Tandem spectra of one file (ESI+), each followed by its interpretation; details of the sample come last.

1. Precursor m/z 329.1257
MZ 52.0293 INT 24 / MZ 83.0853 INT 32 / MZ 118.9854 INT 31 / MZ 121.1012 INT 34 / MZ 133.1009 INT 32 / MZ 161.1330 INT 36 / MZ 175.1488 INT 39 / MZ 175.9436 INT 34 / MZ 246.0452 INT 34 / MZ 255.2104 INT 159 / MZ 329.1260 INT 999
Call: Fragments with one fitting formula: 161.1330 C12H17+, 133.1009 C10H13+, 121.1012 C9H13+, 83.0853 C6H11+. RT = 264 s

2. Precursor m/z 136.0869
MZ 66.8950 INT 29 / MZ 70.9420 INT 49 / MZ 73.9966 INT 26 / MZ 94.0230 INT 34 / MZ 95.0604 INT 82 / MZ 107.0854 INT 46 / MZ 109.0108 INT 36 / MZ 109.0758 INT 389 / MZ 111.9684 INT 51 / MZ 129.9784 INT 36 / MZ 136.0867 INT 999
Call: The ion is C7H10N3+. A better scan would help confirm this. RT = 479 s.
Assigned peaks: 95.0604: C5H7N2+ (loss of C2H3N); 109.0758: C6H9N2+ (loss of HCN); 136.0867: C7H10N3+ precursor

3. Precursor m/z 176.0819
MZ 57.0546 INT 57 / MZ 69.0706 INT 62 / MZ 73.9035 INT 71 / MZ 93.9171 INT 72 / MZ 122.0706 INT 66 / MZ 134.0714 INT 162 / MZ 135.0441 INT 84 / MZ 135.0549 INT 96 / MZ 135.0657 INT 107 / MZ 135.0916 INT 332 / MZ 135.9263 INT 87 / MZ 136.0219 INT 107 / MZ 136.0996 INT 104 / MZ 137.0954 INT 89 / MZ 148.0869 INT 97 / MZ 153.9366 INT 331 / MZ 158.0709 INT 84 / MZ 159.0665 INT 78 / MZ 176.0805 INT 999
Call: The ion is C9H10N3O+. A better scan would help confirm this. RT = 538 s

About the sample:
Source: Rattus norvegicus
Acquired on: Q Exactive
Sample: extract: 50% MeOH; material: cecum; method: C18 reverse phase, positive mode, Q Exactive; setting: site MI
Title: CMI - SEED - Cecum Metabolomics
